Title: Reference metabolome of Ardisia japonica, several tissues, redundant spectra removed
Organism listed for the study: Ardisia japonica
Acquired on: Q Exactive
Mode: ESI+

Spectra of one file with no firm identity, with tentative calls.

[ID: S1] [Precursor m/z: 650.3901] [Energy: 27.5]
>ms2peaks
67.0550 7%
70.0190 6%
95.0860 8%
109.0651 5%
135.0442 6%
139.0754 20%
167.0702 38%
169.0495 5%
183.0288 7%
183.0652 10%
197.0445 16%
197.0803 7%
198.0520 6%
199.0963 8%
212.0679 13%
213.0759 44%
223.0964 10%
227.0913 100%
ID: Ranked ion formulas (unconfirmed): C35H56NO10+ (score 0.79, explains 90%). Assuming C35H56NO10+: fragment formulas: 227.0913 C11H15O5+, 223.0964 C12H15O4+, 213.0759 C10H13O5+, 199.0963 C10H15O4+, 197.0803 C10H13O4+, 197.0445 C9H9O5+, 183.0652 C9H11O4+, 183.0288 C8H7O5+, 169.0495 C8H9O4+, 167.0702 C9H11O3+, 139.0754 C8H11O2+, 135.0442 C8H7O2+, 109.0651 C7H9O+, 95.0860 C7H11+, 67.0550 C5H7+. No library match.

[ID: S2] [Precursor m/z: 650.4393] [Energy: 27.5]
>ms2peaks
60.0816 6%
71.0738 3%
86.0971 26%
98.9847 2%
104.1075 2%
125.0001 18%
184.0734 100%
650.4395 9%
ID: Probably PC 25:1;O, C33H65NO9P, as [M]+. Confidence 0.70.
Annotated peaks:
- 650.4395: precursor
- 184.0734: C5H15NO4P+
- 125.0001: C2H6O4P+
- 86.0971: C5H12N+
- 60.0816: C3H10N+

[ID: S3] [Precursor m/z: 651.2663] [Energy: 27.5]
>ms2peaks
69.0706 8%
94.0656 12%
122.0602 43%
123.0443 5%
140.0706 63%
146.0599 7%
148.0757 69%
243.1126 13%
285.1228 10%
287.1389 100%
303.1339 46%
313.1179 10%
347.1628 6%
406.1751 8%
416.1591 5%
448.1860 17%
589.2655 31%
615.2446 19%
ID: Likely formula C33H38N4O10 ([M+H]+, ion C33H39N4O10+). Confidence 0.79.
Annotated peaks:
- 615.2446: C33H35N4O8+ (2 H2O lost)
- 589.2655: C32H37N4O7+ (CH2O3 lost)
- 448.1860: C25H26N3O5+
- 406.1751: C23H24N3O4+
- 313.1179: C17H17N2O4+
- 303.1339: C16H19N2O4+
- 287.1389: C16H19N2O3+
- 285.1228: C16H17N2O3+
- 243.1126: C14H15N2O2+
- 148.0757: C9H10NO+
- 146.0599: C9H8NO+
- 140.0706: C7H10NO2+
- 123.0443: C7H7O2+
- 122.0602: C7H8NO+
- 94.0656: C6H8N+
- 69.0706: C5H9+

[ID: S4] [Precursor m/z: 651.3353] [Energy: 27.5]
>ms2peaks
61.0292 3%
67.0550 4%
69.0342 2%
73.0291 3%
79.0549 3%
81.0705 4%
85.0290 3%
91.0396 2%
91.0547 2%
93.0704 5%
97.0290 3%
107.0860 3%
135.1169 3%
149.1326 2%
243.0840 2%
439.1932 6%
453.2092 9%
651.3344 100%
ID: Likely formula C32H52O12 ([M+Na]+, ion C32H52NaO12+). Confidence 0.89.
Annotated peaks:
- 651.3344: precursor
- 453.2092: C21H34NaO9+ (C11H18O3 lost)
- 439.1932: C20H32NaO9+
- 243.0840: C9H16NaO6+
- 149.1326: C11H17+
- 135.1169: C10H15+
- 107.0860: C8H11+
- 97.0290: C5H5O2+
- 93.0704: C7H9+
- 91.0547: C7H7+
- 91.0396: C3H7O3+
- 85.0290: C4H5O2+
- 81.0705: C6H9+
- 79.0549: C6H7+
- 73.0291: C3H5O2+
- 69.0342: C4H5O+
- 67.0550: C5H7+
- 61.0292: C2H5O2+

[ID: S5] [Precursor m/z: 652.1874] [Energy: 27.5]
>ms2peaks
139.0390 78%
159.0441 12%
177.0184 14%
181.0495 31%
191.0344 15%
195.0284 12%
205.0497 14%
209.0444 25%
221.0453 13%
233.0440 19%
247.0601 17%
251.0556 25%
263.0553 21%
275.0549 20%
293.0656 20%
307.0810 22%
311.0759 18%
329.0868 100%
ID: Likely formula C29H30O16 ([M+NH4]+, ion C29H34NO16+). Confidence 0.75.
Annotated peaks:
- 329.0868: C14H17O9+
- 311.0759: C14H15O8+
- 307.0810: C15H15O7+
- 293.0656: C14H13O7+
- 275.0549: C14H11O6+
- 263.0553: C13H11O6+
- 251.0556: C12H11O6+
- 247.0601: C13H11O5+
- 233.0440: C12H9O5+
- 221.0453: C11H9O5+
- 209.0444: C10H9O5+
- 205.0497: C11H9O4+
- 195.0284: C9H7O5+
- 191.0344: C10H7O4+
- 181.0495: C9H9O4+
- 177.0184: C9H5O4+
- 159.0441: C10H7O2+
- 139.0390: C7H7O3+

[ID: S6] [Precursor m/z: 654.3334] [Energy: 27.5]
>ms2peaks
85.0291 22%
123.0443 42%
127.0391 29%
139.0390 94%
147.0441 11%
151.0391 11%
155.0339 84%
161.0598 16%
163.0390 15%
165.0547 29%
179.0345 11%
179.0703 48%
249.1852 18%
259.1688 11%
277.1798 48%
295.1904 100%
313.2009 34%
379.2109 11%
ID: Low-mass fragments fit 155.0339 C7H7O4+, 139.0390 C7H7O3+, 127.0391 C6H7O3+, 123.0443 C7H7O2+. No formula scored well. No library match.

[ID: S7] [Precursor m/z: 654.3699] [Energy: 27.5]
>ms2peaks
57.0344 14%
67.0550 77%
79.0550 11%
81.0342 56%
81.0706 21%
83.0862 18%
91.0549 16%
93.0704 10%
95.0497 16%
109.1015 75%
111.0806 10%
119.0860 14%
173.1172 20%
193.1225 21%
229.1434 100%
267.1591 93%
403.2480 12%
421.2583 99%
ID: Low-mass fragments fit 173.1172 C9H17O3+, 119.0860 C9H11+, 111.0806 C7H11O+, 109.1015 C8H13+, 95.0497 C6H7O+, 93.0704 C7H9+. No formula scored well. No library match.

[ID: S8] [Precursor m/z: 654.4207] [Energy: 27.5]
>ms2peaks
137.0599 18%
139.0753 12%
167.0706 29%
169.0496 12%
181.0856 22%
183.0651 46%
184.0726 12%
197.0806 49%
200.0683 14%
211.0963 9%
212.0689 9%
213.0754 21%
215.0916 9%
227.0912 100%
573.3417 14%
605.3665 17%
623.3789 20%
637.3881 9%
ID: Neutral losses: CH5N to 623.3789. Low-mass fragments fit 169.0496 C8H9O4+, 167.0706 C9H11O3+, 137.0599 C8H9O2+. No formula scored well. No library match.

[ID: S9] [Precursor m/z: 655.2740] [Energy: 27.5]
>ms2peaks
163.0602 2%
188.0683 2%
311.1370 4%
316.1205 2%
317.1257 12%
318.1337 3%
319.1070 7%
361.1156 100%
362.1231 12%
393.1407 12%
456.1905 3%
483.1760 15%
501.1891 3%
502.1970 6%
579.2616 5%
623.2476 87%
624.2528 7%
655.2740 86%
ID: Likely C=CC1=C(C)C(Cc2[nH]c(C3c4[nH]c(CC5NC(=O)C(C)=C5CCO)c(C)c4C(=O)C3C(=O)OC)c(CCC(=O)O)c2C)NC1=O (C34H40N4O8, [M+Na]+). Confidence 0.72.
Annotated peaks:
- 655.2740: precursor
- 623.2476: C33H36N4NaO7+ (CH4O lost)
- 579.2616: C34H35N4O5+ (H5NaO3 lost)
- 502.1970: C28H28N3O6+ (C6H12NNaO2 lost)
- 483.1760: C25H27N2O8+ (C9H13N2Na lost)
- 393.1407: C17H21N4O7+
- 362.1231: C18H20NO7+
- 319.1070: C19H15N2O3+
- 317.1257: C18H18N2NaO2+
- 311.1370: C16H20N2NaO3+
Candidates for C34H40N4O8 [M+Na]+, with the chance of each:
- C=CC1=C(C)C(Cc2[nH]c(C3c4[nH]c(CC5NC(=O)C(C)=C5CCO)c(C)c4C(=O)C3C(=O)OC)c(CCC(=O)O)c2C)NC1=O 72%
- not listed 28%

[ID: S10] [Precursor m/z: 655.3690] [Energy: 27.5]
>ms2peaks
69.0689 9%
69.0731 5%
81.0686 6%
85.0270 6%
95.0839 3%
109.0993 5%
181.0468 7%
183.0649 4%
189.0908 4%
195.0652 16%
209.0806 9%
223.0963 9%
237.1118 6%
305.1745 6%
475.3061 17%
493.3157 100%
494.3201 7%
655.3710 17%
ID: Ion formula probably C34H55O12+. Confidence 0.63.
Annotated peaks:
- 655.3710: precursor
- 493.3157: C28H45O7+ (C6H10O5 lost)
- 475.3061: C28H43O6+ (C6H12O6 lost)
- 305.1745: C18H25O4+
- 237.1118: C13H17O4+
- 223.0963: C12H15O4+
- 209.0806: C11H13O4+
- 195.0652: C10H11O4+
- 183.0649: C9H11O4+

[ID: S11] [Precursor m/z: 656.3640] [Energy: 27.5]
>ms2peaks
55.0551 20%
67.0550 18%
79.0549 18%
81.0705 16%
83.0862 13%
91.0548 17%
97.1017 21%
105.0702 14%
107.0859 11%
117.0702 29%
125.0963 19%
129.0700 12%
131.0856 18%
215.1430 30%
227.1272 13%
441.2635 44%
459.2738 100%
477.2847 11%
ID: Likely formula C33H50O12 ([M+NH4]+, ion C33H54NO12+). Confidence 0.81.
Annotated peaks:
- 477.2847: C27H41O7+ (C6H13NO5 lost)
- 459.2738: C27H39O6+ (C6H15NO6 lost)
- 227.1272: C12H19O4+
- 215.1430: C15H19O+
- 131.0856: C10H11+
- 129.0700: C10H9+
- 125.0963: C8H13O+
- 117.0702: C9H9+
- 107.0859: C8H11+
- 105.0702: C8H9+
- 97.1017: C7H13+
- 91.0548: C7H7+
- 83.0862: C6H11+
- 81.0705: C6H9+
- 79.0549: C6H7+
- 67.0550: C5H7+
- 55.0551: C4H7+

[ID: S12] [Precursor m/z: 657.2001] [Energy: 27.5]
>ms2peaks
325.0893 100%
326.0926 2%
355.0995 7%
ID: Ranked ion formulas (unconfirmed): C27H38NaO17+ (score 0.72, explains 94%). The first would be C27H38O17 as [M+Na]+. Assuming C27H38NaO17+: fragments: 355.0995 C14H20NaO9+, 325.0893 C13H18NaO8+. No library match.

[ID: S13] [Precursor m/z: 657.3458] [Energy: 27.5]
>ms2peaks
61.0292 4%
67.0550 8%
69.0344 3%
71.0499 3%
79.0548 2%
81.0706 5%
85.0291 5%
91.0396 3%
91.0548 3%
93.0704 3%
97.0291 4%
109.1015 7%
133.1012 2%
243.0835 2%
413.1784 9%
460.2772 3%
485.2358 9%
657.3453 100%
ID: Low-mass fragments fit 133.1012 C10H13+, 109.1015 C8H13+, 93.0704 C7H9+, 91.0548 C7H7+. No formula scored well. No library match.

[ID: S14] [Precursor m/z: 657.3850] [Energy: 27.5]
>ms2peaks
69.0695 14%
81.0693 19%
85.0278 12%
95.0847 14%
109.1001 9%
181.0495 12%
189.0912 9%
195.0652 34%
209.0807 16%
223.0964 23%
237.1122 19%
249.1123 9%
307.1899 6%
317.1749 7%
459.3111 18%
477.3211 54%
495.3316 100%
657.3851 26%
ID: Ion formula probably C34H57O12+. Confidence 0.86.
Annotated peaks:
- 657.3851: precursor
- 495.3316: C28H47O7+ (C6H10O5 lost)
- 477.3211: C28H45O6+ (C6H12O6 lost)
- 459.3111: C28H43O5+ (C6H14O7 lost)
- 317.1749: C19H25O4+
- 307.1899: C18H27O4+
- 249.1123: C14H17O4+
- 237.1122: C13H17O4+
- 223.0964: C12H15O4+
- 209.0807: C11H13O4+
- 195.0652: C10H11O4+
- 189.0912: C12H13O2+
- 181.0495: C9H9O4+
- 95.0847: C7H11+
- 85.0278: C4H5O2+
- 81.0693: C6H9+
- 69.0695: C5H9+

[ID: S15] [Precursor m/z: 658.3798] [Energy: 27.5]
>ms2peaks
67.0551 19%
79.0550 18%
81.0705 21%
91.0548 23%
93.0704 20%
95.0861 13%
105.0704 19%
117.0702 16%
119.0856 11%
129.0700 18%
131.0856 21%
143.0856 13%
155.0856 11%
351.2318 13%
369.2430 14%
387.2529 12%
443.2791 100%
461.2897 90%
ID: Ion formula probably C33H56NO12+. Confidence 0.71.
Annotated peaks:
- 461.2897: C27H41O6+ (C6H15NO6 lost)
- 387.2529: C24H35O4+
- 351.2318: C24H31O2+
- 155.0856: C12H11+
- 143.0856: C11H11+
- 131.0856: C10H11+
- 129.0700: C10H9+
- 119.0856: C9H11+
- 117.0702: C9H9+
- 105.0704: C8H9+
- 95.0861: C7H11+
- 93.0704: C7H9+
- 91.0548: C7H7+
- 81.0705: C6H9+
- 79.0550: C6H7+
- 67.0551: C5H7+

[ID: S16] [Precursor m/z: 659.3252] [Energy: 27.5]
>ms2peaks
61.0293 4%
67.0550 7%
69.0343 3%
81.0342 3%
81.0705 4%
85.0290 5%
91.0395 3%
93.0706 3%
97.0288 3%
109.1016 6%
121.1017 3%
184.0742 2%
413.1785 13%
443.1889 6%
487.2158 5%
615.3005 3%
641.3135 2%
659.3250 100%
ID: Neutral losses: H2O to 641.3135. Low-mass fragments fit 121.1017 C9H13+, 109.1016 C8H13+, 97.0288 C5H5O2+, 91.0395 C3H7O3+, 85.0290 C4H5O2+. No formula scored well. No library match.

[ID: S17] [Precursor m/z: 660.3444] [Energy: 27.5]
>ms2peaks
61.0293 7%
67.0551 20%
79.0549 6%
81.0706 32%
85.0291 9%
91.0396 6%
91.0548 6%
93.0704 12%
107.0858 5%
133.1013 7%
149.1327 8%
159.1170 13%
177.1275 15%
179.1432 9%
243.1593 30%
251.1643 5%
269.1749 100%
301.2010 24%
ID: Low-mass fragments fit 159.1170 C12H15+, 149.1327 C11H17+, 133.1013 C10H13+, 107.0858 C8H11+, 93.0704 C7H9+, 91.0548 C7H7+. No formula scored well. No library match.

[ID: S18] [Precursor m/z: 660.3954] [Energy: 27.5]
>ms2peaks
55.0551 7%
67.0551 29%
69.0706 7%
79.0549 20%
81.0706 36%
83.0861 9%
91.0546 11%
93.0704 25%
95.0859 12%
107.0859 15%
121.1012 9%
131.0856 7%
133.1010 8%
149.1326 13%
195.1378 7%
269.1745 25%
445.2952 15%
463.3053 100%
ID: Likely formula C33H54O12 ([M+NH4]+, ion C33H58NO12+). Confidence 0.81.
Annotated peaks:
- 463.3053: C27H43O6+ (C6H15NO6 lost)
- 269.1745: C15H25O4+
- 195.1378: C12H19O2+
- 149.1326: C11H17+
- 133.1010: C10H13+
- 131.0856: C10H11+
- 121.1012: C9H13+
- 107.0859: C8H11+
- 95.0859: C7H11+
- 93.0704: C7H9+
- 91.0546: C7H7+
- 83.0861: C6H11+
- 81.0706: C6H9+
- 79.0549: C6H7+
- 69.0706: C5H9+
- 67.0551: C5H7+
- 55.0551: C4H7+

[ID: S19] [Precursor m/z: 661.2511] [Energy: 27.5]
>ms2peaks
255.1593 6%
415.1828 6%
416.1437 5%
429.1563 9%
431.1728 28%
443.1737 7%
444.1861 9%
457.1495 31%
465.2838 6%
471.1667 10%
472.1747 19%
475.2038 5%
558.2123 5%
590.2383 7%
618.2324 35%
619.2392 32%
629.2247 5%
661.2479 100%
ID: Neutral losses: CH4O to 629.2247. No formula scored well. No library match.

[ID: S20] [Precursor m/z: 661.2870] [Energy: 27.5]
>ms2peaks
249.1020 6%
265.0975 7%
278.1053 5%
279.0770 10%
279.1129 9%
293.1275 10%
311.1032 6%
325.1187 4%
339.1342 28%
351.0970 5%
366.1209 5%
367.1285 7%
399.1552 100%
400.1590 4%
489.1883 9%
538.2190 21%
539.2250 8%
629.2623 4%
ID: Ranked ion formulas (unconfirmed): C35H41N4O9+ (score 0.11, explains 95%). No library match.

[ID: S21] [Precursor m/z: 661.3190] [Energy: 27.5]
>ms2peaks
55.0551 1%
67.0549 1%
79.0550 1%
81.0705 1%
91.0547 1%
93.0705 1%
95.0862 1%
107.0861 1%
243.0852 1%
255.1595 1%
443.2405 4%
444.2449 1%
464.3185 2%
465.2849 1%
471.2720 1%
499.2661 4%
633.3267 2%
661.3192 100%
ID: Ion formula probably C33H50NaO12+. Confidence 0.63.
Annotated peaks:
- 661.3192: precursor
- 633.3267: C32H50NaO11+ (CO lost)
- 499.2661: C27H40NaO7+ (C6H10O5 lost)
- 471.2720: C26H40NaO6+ (C7H10O6 lost)
- 465.2849: C26H41O7+ (C7H9NaO5 lost)
- 443.2405: C24H36NaO6+
- 255.1595: C14H23O4+
- 107.0861: C8H11+
- 95.0862: C7H11+
- 93.0705: C7H9+
- 91.0547: C7H7+
- 81.0705: C6H9+
- 79.0550: C6H7+
- 67.0549: C5H7+
- 55.0551: C4H7+

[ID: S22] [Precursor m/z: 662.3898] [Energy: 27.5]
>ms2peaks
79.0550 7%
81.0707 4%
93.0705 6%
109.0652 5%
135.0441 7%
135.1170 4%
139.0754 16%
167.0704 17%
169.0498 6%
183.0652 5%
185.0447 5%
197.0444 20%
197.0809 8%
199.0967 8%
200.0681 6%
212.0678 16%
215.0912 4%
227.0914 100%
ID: Ion formula probably C36H56NO10+. Confidence 0.67.
Annotated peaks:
- 227.0914: C11H15O5+
- 215.0912: C10H15O5+
- 212.0678: C10H12O5+•
- 199.0967: C10H15O4+
- 197.0809: C10H13O4+
- 197.0444: C9H9O5+
- 185.0447: C8H9O5+
- 183.0652: C9H11O4+
- 169.0498: C8H9O4+
- 167.0704: C9H11O3+
- 139.0754: C8H11O2+
- 135.1170: C10H15+
- 135.0441: C8H7O2+
- 109.0652: C7H9O+
- 93.0705: C7H9+
- 79.0550: C6H7+

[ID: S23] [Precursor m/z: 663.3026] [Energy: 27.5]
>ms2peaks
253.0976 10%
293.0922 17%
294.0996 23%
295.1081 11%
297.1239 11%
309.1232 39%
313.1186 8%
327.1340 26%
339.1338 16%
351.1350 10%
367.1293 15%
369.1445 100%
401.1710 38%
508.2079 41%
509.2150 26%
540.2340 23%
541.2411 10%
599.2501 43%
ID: Ranked ion formulas (unconfirmed): C35H43N4O9+ (score 0.09, explains 100%). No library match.

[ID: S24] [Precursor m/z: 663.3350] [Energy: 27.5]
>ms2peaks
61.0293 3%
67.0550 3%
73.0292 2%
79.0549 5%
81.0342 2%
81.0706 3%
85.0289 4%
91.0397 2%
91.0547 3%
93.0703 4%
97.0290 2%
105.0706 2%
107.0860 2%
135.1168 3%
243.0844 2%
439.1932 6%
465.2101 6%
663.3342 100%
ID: Likely formula C33H52O12 ([M+Na]+, ion C33H52NaO12+). Confidence 0.81.
Annotated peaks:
- 663.3342: precursor
- 465.2101: C22H34NaO9+ (C11H18O3 lost)
- 439.1932: C20H32NaO9+
- 243.0844: C9H16NaO6+
- 135.1168: C10H15+
- 107.0860: C8H11+
- 105.0706: C8H9+
- 97.0290: C5H5O2+
- 93.0703: C7H9+
- 91.0547: C7H7+
- 91.0397: C3H7O3+
- 85.0289: C4H5O2+
- 81.0706: C6H9+
- 81.0342: C5H5O+
- 79.0549: C6H7+
- 73.0292: C3H5O2+
- 67.0550: C5H7+
- 61.0293: C2H5O2+

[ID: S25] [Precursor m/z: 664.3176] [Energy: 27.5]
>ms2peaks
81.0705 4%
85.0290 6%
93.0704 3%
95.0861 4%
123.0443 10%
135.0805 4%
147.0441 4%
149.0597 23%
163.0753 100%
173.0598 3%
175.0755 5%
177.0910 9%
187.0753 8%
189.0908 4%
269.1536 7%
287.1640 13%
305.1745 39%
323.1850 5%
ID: Ion formula probably C30H50NO15+. Confidence 0.63.
Annotated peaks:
- 323.1850: C18H27O5+
- 305.1745: C18H25O4+
- 287.1640: C18H23O3+
- 269.1536: C18H21O2+
- 187.0753: C12H11O2+
- 177.0910: C11H13O2+
- 175.0755: C11H11O2+
- 163.0753: C10H11O2+
- 149.0597: C9H9O2+
- 147.0441: C9H7O2+
- 135.0805: C9H11O+
- 123.0443: C7H7O2+
- 95.0861: C7H11+
- 85.0290: C4H5O2+
